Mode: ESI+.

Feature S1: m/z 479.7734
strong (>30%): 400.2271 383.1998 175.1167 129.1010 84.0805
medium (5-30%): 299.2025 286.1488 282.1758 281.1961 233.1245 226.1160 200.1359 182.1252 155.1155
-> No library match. No confident formula. Fragments with one fitting formula: 84.0805 C5H10N+. Commonly read as 84.0805 (lysine or pipecolate immonium), though other structures fit. Observed at 1.6 min.

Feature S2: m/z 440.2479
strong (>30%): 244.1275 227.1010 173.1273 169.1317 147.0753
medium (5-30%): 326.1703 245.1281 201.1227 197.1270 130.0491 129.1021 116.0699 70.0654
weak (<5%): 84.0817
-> Ion C20H34N5O6+, likely [M+H]+ of C20H33N5O6; structure open. Class: Polypeptides. (p = 0.95). Observed at 1.1 min.
Chance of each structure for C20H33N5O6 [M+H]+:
CC(C)C(NC(=O)C1CCCN1)C(=O)N1CCCC1C(=O)NC(CCC(N)=O)C(=O)O (in silico) (0.22)
none of these (0.78)
Fragment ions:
m/z 70.0654 C4H8N+
m/z 84.0817 C5H10N+
m/z 116.0699 C5H10NO2+
m/z 130.0491 C5H8NO3+
m/z 197.1270 C8H15N5O+•
m/z 201.1227 C9H17N2O3+
m/z 227.1010 C8H13N5O3+•
m/z 326.1703 C15H24N3O5+

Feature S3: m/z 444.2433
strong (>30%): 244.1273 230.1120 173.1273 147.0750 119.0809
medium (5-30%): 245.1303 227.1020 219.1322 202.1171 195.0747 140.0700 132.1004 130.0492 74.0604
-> Best ion formula, uncertain: C19H34N5O7+. (p = 0.57). Observed at 1.0 min.
Fragment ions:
m/z 74.0604 C3H8NO+
m/z 119.0809 C4H11N2O2+
m/z 130.0492 C5H8NO3+
m/z 140.0700 C7H10NO2+
m/z 227.1020 C10H15N2O4+

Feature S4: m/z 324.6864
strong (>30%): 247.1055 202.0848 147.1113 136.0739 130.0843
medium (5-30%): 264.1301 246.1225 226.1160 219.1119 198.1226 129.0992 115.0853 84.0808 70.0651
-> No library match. No confident formula. Fragments with one fitting formula: 84.0808 C5H10N+, 70.0651 C4H8N+. Commonly read as 84.0808 (lysine or pipecolate immonium), 70.0651 (proline immonium), though other structures fit. Observed at 1.7 min.

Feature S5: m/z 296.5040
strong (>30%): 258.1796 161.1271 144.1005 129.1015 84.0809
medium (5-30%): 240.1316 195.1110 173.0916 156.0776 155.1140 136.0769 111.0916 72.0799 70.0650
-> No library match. No confident formula. Fragments with one fitting formula: 84.0809 C5H10N+, 72.0799 C4H10N+, 70.0650 C4H8N+. Commonly read as 84.0809 (lysine or pipecolate immonium), 70.0650 (proline immonium), though other structures fit. Observed at 1.4 min.

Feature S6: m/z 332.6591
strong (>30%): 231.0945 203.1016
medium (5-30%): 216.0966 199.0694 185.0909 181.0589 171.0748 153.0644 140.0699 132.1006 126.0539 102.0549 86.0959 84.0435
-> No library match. No confident formula. Fragments with one fitting formula: 102.0549 C4H8NO2+, 86.0959 C5H12N+, 84.0435 C4H6NO+. Commonly read as 86.0959 (leucine or isoleucine immonium), 84.0435 (glutamate or glutamine fragment), though other structures fit. Observed at 1.1 min.

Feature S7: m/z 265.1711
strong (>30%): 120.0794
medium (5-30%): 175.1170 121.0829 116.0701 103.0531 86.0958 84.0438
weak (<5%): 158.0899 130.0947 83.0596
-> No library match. No confident formula. Fragments with one fitting formula: 86.0958 C5H12N+. Observed at 1.7 min.

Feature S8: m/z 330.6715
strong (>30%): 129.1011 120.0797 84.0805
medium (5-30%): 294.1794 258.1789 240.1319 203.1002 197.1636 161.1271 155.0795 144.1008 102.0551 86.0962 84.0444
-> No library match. No confident formula. Fragments with one fitting formula: 102.0551 C4H8NO2+, 86.0962 C5H12N+, 84.0805 C5H10N+, 84.0444 C4H6NO+. Commonly read as 84.0805 (lysine or pipecolate immonium), though other structures fit. Observed at 1.3 min.

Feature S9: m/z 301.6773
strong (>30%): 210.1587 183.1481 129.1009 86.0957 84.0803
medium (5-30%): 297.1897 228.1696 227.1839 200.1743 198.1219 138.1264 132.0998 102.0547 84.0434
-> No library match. No confident formula. Fragments with one fitting formula: 86.0957 C5H12N+, 84.0803 C5H10N+. Commonly read as 86.0957 (leucine or isoleucine immonium), 84.0803 (lysine or pipecolate immonium), though other structures fit. Observed at 1.2 min.

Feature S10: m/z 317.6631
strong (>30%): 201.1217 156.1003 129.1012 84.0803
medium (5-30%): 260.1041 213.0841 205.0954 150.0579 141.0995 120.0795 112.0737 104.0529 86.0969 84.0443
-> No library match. No confident formula. Fragments with one fitting formula: 86.0969 C5H12N+, 84.0803 C5H10N+, 84.0443 C4H6NO+. Commonly read as 86.0969 (leucine or isoleucine immonium), 84.0803 (lysine or pipecolate immonium), though other structures fit. Observed at 1.3 min.

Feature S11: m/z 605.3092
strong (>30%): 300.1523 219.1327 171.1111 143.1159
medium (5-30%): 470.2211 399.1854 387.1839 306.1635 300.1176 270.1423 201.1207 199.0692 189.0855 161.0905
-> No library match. No confident formula. Observed at 1.5 min.

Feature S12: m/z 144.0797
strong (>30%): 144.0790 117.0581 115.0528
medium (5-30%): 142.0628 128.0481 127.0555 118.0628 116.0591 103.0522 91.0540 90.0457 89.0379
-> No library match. No confident formula. Fragments with one fitting formula: 91.0540 C7H7+, 89.0379 C7H5+. Commonly read as 91.0540 (benzyl or tropylium), though other structures fit. Observed at 1.2 min.

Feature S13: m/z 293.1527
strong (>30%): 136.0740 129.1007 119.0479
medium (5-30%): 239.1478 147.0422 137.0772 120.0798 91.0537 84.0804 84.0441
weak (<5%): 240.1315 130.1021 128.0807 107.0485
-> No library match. No confident formula. Fragments with one fitting formula: 91.0537 C7H7+, 84.0804 C5H10N+, 84.0441 C4H6NO+. Commonly read as 91.0537 (benzyl or tropylium), 84.0804 (lysine or pipecolate immonium), though other structures fit. Observed at 1.6 min.

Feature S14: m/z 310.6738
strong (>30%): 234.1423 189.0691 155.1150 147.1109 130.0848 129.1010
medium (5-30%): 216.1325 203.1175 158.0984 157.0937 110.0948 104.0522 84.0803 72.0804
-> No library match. No confident formula. Fragments with one fitting formula: 84.0803 C5H10N+, 72.0804 C4H10N+. Commonly read as 84.0803 (lysine or pipecolate immonium), though other structures fit. Observed at 1.1 min.

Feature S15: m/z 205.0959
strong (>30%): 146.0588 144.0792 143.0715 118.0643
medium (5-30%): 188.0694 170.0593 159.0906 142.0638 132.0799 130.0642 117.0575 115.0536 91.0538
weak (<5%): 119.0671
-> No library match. No confident formula. Losses from the precursor: NH3 to 188.0694, H2O + NH3 to 170.0593, CH2O2 to 159.0906, C2H5NO2 to 130.0642. Fragments with one fitting formula: 132.0799 C9H10N+, 118.0643 C8H8N+, 115.0536 C9H7+, 91.0538 C7H7+. Observed at 0.9 min.

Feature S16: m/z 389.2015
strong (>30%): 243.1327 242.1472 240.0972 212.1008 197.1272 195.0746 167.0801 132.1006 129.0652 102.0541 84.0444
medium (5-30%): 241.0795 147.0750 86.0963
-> Tentatively Glu-Gln-Leu, CC(C)CC(NC(=O)C(CCC(N)=O)NC(=O)C(N)CCC(=O)O)C(=O)O or a related isomer (C16H28N4O7, [M+H]+). Class: Carboxylic acids and derivatives. (p = 0.51). Observed at 1.0 min.
Chance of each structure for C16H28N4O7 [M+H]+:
Glu-Gln-Leu, CC(C)CC(NC(=O)C(CCC(N)=O)NC(=O)C(N)CCC(=O)O)C(=O)O (0.24)
Glu-Gln-Ile, CCC(C)C(NC(=O)C(CCC(N)=O)NC(=O)C(N)CCC(=O)O)C(=O)O (0.06)
Gln-Glu-Leu, CC(C)CC(NC(=O)C(CCC(=O)O)NC(=O)C(N)CCC(N)=O)C(=O)O (0.03)
none of these (0.67)
Fragment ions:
m/z 84.0444 C4H6NO+
m/z 86.0963 C5H12N+
m/z 102.0541 C4H8NO2+
m/z 129.0652 C5H9N2O2+
m/z 240.0972 C10H14N3O4+
m/z 243.1327 C11H19N2O4+

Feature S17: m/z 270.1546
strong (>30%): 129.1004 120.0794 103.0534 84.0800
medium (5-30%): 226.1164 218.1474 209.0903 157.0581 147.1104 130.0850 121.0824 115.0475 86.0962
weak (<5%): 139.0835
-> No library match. No confident formula. Fragments with one fitting formula: 86.0962 C5H12N+. Observed at 1.8 min.

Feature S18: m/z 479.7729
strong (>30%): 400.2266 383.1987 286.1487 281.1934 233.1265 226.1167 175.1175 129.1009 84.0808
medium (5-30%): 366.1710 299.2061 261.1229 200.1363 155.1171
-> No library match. No confident formula. Fragments with one fitting formula: 84.0808 C5H10N+. Commonly read as 84.0808 (lysine or pipecolate immonium), though other structures fit. Observed at 1.6 min.

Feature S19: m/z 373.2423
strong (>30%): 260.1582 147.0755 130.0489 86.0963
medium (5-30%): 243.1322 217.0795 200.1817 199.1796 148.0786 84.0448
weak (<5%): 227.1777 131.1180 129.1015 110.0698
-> Tentatively Ile-Ile-Gln, CCC(C)C(N)C(=O)NC(C(=O)NC(CCC(N)=O)C(=O)O)C(C)CC or a related isomer (C17H32N4O5, [M+H]+). Class: Polypeptides. (p = 0.52). Observed at 1.0 min.
Chance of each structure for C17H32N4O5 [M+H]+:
Leu-Leu-Gln, CC(C)CC(N)C(=O)NC(CC(C)C)C(=O)NC(CCC(N)=O)C(=O)O (0.12)
Ile-Ile-Gln, CCC(C)C(N)C(=O)NC(C(=O)NC(CCC(N)=O)C(=O)O)C(C)CC (0.09)
Leu-Ile-Gln, CCC(C)C(NC(=O)C(N)CC(C)C)C(=O)NC(CCC(N)=O)C(=O)O (0.08)
Ile-Leu-Gln, CCC(C)C(N)C(=O)NC(CC(C)C)C(=O)NC(CCC(N)=O)C(=O)O (0.07)
none of these (0.64)
Fragment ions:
m/z 84.0448 C4H6NO+
m/z 86.0963 C5H12N+
m/z 147.0755 C5H11N2O3+
m/z 199.1796 C11H23N2O+

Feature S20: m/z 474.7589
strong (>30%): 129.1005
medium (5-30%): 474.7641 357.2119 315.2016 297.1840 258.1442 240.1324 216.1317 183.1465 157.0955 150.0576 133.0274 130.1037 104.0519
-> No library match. No confident formula. Observed at 1.5 min.

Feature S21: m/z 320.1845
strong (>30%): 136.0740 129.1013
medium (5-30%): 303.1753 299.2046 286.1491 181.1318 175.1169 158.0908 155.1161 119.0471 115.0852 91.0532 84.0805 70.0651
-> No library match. No confident formula. Fragments with one fitting formula: 84.0805 C5H10N+, 70.0651 C4H8N+. Commonly read as 84.0805 (lysine or pipecolate immonium), 70.0651 (proline immonium), though other structures fit. Observed at 1.7 min.

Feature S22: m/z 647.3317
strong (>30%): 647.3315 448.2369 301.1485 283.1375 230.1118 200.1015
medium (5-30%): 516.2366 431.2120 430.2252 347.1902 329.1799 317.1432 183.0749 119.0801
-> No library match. No confident formula. Observed at 1.3 min.

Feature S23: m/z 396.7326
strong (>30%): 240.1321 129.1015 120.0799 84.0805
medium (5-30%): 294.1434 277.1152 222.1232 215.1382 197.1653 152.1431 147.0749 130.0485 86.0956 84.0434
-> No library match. No confident formula. Fragments with one fitting formula: 152.1431 C10H18N+, 86.0956 C5H12N+, 84.0805 C5H10N+. Commonly read as 84.0805 (lysine or pipecolate immonium), though other structures fit. Observed at 1.0 min.

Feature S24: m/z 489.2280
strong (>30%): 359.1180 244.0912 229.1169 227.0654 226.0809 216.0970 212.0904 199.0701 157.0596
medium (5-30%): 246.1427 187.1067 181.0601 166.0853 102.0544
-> Tentatively CCC(C)C(NC(=O)C(CC(N)=O)NC(=O)C(CCC(=O)O)NC(=O)C(N)CC(N)=O)C(=O)O or a related isomer (C19H32N6O9, [M+H]+). (p = 0.52). Observed at 1.0 min.
Chance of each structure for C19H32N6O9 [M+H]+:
CCC(C)C(NC(=O)C(CC(N)=O)NC(=O)C(CCC(=O)O)NC(=O)C(N)CC(N)=O)C(=O)O (0.25)
CC(C)CC(NC(=O)C(CC(N)=O)NC(=O)C(CCC(=O)O)NC(=O)C(N)CC(N)=O)C(=O)O (in silico) (0.08)
none of these (0.67)
Fragment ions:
m/z 102.0544 C4H8NO2+
m/z 181.0601 C8H9N2O3+
m/z 199.0701 C6H9N5O3+•
m/z 216.0970 C8H14N3O4+
m/z 227.0654 C9H11N2O5+
m/z 229.1169 C8H15N5O3+•
m/z 359.1180 C13H19N4O8+

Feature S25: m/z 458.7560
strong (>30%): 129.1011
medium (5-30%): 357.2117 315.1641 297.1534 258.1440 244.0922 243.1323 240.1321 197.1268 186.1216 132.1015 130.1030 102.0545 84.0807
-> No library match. No confident formula. Fragments with one fitting formula: 102.0545 C4H8NO2+, 84.0807 C5H10N+. Commonly read as 84.0807 (lysine or pipecolate immonium), though other structures fit. Observed at 1.1 min.

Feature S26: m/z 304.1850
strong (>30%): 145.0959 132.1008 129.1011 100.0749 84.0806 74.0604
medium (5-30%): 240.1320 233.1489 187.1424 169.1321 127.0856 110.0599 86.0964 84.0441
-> Ion C13H26N3O5+, likely [M+H]+ of C13H25N3O5; structure open. Observed at 1.1 min.

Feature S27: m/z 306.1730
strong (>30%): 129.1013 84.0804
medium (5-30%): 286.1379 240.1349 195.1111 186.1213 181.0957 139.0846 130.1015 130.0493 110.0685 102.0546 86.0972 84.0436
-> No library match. No confident formula. Fragments with one fitting formula: 130.0493 C5H8NO3+, 102.0546 C4H8NO2+, 86.0972 C5H12N+, 84.0804 C5H10N+, 84.0436 C4H6NO+. Commonly read as 84.0804 (lysine or pipecolate immonium), 84.0436 (glutamate or glutamine fragment), though other structures fit. Observed at 1.2 min.

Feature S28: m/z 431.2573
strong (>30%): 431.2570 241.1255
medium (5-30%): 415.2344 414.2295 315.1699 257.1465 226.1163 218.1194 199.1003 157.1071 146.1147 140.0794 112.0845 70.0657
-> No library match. No confident formula. Losses from the precursor: NH3 to 414.2295. Fragments with one fitting formula: 70.0657 C4H8N+. Observed at 1.6 min.

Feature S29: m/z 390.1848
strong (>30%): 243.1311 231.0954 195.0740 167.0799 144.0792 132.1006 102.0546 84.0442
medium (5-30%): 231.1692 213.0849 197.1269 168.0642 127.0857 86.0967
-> Ion formula C16H28N3O8+; adduct and structure open. Observed at 1.2 min.

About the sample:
Organism or sample type: Mus musculus
MS platform: impact
Method: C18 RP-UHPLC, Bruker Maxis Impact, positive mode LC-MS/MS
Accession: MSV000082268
